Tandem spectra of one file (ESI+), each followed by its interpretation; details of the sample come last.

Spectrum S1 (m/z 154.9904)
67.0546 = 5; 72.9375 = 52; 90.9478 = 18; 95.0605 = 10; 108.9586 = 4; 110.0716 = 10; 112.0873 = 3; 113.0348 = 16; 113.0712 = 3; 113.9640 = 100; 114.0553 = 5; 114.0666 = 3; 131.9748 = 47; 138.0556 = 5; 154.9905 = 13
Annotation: Reads as inorganic or metal-containing ion. It comes off at 3.9 min.

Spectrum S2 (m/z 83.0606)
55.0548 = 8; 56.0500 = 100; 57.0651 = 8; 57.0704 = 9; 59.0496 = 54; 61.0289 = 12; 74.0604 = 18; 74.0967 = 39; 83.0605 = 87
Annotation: [M+H]+ of C4H6N2; best candidate, uncertain: Fomepizole, Cc1cn[nH]c1. It comes off at 3.9 min.

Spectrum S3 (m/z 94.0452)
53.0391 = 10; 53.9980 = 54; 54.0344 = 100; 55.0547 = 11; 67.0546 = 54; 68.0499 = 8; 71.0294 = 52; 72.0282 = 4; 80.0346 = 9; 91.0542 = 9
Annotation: Unknown. It comes off at 4.0 min.

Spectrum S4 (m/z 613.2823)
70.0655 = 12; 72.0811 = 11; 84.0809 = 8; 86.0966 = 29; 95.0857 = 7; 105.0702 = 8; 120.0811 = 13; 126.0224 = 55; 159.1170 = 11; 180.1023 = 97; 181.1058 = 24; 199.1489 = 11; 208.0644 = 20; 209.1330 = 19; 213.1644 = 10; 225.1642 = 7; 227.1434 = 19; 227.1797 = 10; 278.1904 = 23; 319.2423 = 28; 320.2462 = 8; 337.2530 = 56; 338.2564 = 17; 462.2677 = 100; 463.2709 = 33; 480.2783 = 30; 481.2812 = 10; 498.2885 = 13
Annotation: Composition C26H49N2O10S2+; not identified further. Likely class: Steroids and steroid derivatives. It comes off at 3.7 min.
Peak formulas, by exact mass: 278.1904 = C20H24N+; 227.1797 = C17H23+; 227.1434 = C16H19O+; 225.1642 = C17H21+; 213.1644 = C16H21+; 208.0644 = C7H14NO4S+; 199.1489 = C15H19+; 180.1023 = C10H14NO2+; 159.1170 = C12H15+; 126.0224 = C2H8NO3S+; 120.0811 = C8H10N+; 105.0702 = C8H9+; 95.0857 = C7H11+; 86.0966 = C5H12N+; 84.0809 = C5H10N+; 72.0811 = C4H10N+; 70.0655 = C4H8N+

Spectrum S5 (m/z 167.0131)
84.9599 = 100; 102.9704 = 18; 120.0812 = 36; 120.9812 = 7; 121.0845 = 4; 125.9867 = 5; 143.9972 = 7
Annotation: Likely calcium adduct ion: CaC5H7N2O2+. This scan alone may not settle the call. It comes off at 3.5 min.

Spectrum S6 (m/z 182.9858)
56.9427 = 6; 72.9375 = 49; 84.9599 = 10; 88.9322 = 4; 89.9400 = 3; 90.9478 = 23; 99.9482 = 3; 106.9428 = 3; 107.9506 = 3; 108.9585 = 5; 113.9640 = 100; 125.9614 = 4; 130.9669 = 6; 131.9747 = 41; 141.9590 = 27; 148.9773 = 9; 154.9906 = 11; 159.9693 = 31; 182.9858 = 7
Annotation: Reads as inorganic or metal-containing ion. It comes off at 3.8 min.

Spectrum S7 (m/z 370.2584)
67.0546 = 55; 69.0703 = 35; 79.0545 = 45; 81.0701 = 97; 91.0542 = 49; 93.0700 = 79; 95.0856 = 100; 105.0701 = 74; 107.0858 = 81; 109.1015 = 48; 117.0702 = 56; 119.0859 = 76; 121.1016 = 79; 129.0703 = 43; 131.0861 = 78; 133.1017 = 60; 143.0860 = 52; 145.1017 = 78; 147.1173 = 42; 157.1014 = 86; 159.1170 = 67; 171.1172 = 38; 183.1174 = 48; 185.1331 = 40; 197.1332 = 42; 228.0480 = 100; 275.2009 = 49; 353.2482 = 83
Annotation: Composition C20H36NO5+; not identified further. It comes off at 3.8 min.
Peak formulas, by exact mass: 275.2009 = C18H27O2+; 197.1332 = C15H17+; 185.1331 = C14H17+; 183.1174 = C14H15+; 171.1172 = C13H15+; 159.1170 = C12H15+; 157.1014 = C12H13+; 147.1173 = C11H15+; 145.1017 = C11H13+; 143.0860 = C11H11+; 133.1017 = C10H13+; 131.0861 = C10H11+; 129.0703 = C10H9+; 119.0859 = C9H11+; 117.0702 = C9H9+; 109.1015 = C8H13+; 107.0858 = C8H11+; 105.0701 = C8H9+; 95.0856 = C7H11+; 93.0700 = C7H9+; 91.0542 = C7H7+; 81.0701 = C6H9+; 79.0545 = C6H7+; 69.0703 = C5H9+; 67.0546 = C5H7+

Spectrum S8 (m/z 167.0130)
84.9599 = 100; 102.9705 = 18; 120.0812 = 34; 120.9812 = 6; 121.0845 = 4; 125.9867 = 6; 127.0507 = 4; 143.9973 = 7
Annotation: Likely calcium adduct ion: CaC5H7N2O2+. This scan alone may not settle the call. It comes off at 3.9 min.

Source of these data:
Sample origin: Mus musculus
MS platform: Q-Exactive
Preparation in this study: Fecal pellets extracted in 50:50 methanol-water, dried, resuspended; Vanquish UPLC with C18 Kinetex column, Q Exactive, water/acetonitrile with 0.1% formic acid.
Material: feces
Data set: assorted dataset
Repository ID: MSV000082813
